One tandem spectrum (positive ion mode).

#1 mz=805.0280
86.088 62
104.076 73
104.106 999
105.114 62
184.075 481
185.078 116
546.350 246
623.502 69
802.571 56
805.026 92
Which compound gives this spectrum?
By mass alone: 105.114 C3H13N4+, 104.106 C5H14NO+. Possible markers: 104.106 (choline). Retention time: 7.4 min.

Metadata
Sample origin: Mus musculus
Mass spectrometer: maXis
Preparation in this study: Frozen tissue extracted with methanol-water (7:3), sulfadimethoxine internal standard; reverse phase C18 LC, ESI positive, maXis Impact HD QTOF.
Sample metadata: background: antibiotic treated (ampicillin, vancomycin, neomycin, metronidazole); treatment: gavage of Taurocholic acid; material: blood; extract: methanol-water (7:3); method: C18 reverse phase, ESI positive, maXis Impact HD; health: healthy
Dataset: Antibiotic Mice All Tissue
